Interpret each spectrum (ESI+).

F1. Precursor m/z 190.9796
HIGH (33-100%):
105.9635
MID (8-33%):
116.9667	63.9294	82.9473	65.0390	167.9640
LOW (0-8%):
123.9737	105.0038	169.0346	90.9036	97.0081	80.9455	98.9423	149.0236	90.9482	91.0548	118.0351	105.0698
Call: Reads as calcium adduct ion (CaC3H7N2O3S+). (p = 0.53). Eluted at 3.0 min.

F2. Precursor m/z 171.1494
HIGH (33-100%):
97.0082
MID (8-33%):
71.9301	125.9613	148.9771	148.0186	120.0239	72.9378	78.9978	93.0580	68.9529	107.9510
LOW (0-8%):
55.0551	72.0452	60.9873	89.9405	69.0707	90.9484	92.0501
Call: Ion formula probably C9H19N2O+. The call may need more than this one scan. Much of the strong signal is not assigned to this ion. Eluted at 3.1 min.

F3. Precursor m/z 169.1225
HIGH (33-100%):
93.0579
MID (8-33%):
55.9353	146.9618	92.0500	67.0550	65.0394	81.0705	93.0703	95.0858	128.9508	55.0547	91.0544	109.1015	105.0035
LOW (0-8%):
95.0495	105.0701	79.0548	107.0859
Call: Ion C10H17O2+, likely [M+H]+ of C10H16O2; structure open. Much of the strong signal is not assigned to this ion. Eluted at 3.1 min.

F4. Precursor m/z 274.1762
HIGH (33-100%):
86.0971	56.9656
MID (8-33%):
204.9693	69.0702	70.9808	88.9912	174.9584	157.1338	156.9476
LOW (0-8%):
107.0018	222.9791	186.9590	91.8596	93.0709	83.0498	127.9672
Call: The ion is C12H24N3O4+. Another ion of the same compound would help confirm this. Much of the strong signal is not assigned to this ion. Eluted at 3.1 min.

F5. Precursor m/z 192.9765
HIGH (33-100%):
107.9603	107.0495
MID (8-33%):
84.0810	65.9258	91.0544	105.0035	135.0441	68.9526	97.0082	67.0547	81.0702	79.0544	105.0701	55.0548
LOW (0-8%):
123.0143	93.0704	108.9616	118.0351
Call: No annotation. Eluted at 3.1 min.

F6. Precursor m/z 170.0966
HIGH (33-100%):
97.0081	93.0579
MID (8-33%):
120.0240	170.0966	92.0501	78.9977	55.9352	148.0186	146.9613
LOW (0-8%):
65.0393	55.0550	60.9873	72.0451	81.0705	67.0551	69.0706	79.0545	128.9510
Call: The ion is C12H12N+. Eluted at 3.1 min.

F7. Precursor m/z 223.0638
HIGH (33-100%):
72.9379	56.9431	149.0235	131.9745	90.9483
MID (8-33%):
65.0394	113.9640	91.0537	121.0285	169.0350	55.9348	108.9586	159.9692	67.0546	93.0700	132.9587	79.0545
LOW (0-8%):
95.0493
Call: Reads as iron adduct ion (FeC8H15N4+). (p = 0.82). Eluted at 3.1 min.

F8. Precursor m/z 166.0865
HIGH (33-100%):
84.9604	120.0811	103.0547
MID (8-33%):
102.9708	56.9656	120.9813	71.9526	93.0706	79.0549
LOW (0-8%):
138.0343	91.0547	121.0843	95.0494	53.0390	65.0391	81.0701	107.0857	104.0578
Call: Likely Phenylalanine, NC(Cc1ccccc1)C(=O)O (C9H11NO2, [M+H]+). Much of the strong signal is not assigned to this ion. Eluted at 3.1 min.

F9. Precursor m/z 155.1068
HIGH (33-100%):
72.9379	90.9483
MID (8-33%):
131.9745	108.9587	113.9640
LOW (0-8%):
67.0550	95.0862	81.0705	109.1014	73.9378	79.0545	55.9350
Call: Ion C9H15O2+, likely [M+H]+ of C9H14O2; structure open. Much of the strong signal is not assigned to this ion. Eluted at 3.1 min.

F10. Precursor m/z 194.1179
HIGH (33-100%):
107.0497 [C7H7O+ loss of C4H9NO]	135.0443 [C8H7O2+ loss of C3H9N]	109.9592
MID (8-33%):
53.0395 [C4H5+]	79.0550 [C6H7+]	58.0655 [C3H8N+]	108.9614	163.0394	95.0495 [C6H7O+ loss of C5H9NO]	67.0546 [C5H7+]	91.0546 [C7H7+]
LOW (0-8%):
82.9337	105.0701 [C8H9+ loss of C3H7NO2]	194.1178 [precursor]	93.0702 [C7H9+]	81.0702 [C6H9+]	105.0452	55.0549 [C4H7+]
Call: Ion C11H16NO2+, likely [M+H]+ of C11H15NO2; structure open. (p = 0.84). Eluted at 3.1 min.

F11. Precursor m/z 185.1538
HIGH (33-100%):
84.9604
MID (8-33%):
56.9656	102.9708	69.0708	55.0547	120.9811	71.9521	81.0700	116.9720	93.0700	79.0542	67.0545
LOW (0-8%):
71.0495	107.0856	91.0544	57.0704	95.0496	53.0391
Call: Ion C11H21O2+, likely [M+H]+ of C11H20O2; structure open. Much of the strong signal is not assigned to this ion. Eluted at 3.1 min.

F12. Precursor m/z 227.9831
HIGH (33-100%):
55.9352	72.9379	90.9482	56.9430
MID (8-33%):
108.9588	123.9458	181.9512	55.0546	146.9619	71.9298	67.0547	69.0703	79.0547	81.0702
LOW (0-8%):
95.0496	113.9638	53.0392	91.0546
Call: Reads as inorganic or metal-containing ion. (p = 0.80). Eluted at 3.1 min.

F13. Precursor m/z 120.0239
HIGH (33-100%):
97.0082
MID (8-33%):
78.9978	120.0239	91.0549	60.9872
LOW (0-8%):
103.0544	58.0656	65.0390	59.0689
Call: No annotation. Eluted at 3.2 min.

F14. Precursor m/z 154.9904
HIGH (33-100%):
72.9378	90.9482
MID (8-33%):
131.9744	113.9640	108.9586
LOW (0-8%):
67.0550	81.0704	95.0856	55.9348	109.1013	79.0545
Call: Reads as inorganic or metal-containing ion. (p = 0.80). Eluted at 3.2 min.

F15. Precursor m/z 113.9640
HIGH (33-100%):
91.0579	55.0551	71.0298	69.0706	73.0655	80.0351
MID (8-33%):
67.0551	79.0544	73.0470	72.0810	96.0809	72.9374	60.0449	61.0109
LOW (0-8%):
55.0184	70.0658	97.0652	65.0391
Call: Not annotated. Eluted at 3.2 min.

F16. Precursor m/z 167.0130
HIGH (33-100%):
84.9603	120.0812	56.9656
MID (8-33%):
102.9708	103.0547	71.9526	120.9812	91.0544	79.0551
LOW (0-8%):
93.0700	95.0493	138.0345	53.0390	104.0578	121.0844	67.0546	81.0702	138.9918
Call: Reads as calcium adduct ion (CaC5H7N2O2+). (p = 0.75). Eluted at 3.2 min.

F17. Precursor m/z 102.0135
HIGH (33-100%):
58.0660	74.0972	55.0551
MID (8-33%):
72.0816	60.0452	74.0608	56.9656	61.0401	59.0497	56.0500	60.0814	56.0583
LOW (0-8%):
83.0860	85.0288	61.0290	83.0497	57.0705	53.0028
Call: No confident match or formula. Eluted at 3.2 min.

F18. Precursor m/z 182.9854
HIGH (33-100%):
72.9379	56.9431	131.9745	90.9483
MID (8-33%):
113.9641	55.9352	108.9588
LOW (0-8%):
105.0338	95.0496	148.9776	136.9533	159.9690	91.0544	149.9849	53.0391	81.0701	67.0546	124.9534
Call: Reads as inorganic or metal-containing ion. (p = 0.80). Eluted at 3.2 min.

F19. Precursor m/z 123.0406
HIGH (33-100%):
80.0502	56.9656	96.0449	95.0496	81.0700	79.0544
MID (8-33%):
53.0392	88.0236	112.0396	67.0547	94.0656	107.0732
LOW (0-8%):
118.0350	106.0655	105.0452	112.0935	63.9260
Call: By mass alone: 67.0547 C5H7+. Eluted at 3.2 min.

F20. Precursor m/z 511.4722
HIGH (33-100%):
57.0708 [C4H9+]	71.0863 [C5H11+]	55.0551 [C4H7+]
MID (8-33%):
53.0026 [C3HO+]	85.1013 [C6H13+]	101.0600 [C5H9O2+]	83.0495 [C5H7O+]	59.0498 [C3H7O+]	91.8577
LOW (0-8%):
129.0542 [C6H9O3+]	349.6564	434.8853	266.1820	442.3781
Call: Ion formula probably C32H63O4+. Likely class: Fatty Acyls. (p = 0.75). Eluted at 3.2 min.

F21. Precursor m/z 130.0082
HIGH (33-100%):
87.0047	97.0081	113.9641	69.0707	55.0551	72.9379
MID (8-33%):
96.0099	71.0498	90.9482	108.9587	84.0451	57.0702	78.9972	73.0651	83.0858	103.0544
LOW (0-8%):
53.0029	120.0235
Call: No annotation. Eluted at 3.2 min.

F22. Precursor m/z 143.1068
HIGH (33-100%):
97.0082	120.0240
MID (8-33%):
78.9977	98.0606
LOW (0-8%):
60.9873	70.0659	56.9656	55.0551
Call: The ion is C8H15O2+. Possibly formed in the source. Much of the strong signal is not assigned to this ion. Eluted at 3.2 min.

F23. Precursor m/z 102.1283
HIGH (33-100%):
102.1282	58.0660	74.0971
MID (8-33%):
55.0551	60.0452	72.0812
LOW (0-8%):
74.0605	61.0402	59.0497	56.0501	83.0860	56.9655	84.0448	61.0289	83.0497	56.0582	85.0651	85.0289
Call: Mass differences fit C2H4 to 74.0971. By mass alone: 72.0812 C4H10N+. Eluted at 3.2 min.

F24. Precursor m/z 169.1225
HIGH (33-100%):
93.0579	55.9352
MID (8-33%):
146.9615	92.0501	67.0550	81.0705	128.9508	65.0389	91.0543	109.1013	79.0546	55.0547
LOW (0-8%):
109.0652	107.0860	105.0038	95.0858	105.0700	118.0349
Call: Ion C10H17O2+, likely [M+H]+ of C10H16O2; structure open. Much of the strong signal is not assigned to this ion. Eluted at 3.2 min.

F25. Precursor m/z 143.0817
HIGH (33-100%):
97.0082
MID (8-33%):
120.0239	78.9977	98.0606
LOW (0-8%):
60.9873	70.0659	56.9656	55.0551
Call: Ion formula probably C6H11N2O2+. Much of the strong signal is not assigned to this ion. Eluted at 3.2 min.

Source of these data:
Mass spectrometer: Thermo-Fisher Q-Orbitrap MS/MS
Preparation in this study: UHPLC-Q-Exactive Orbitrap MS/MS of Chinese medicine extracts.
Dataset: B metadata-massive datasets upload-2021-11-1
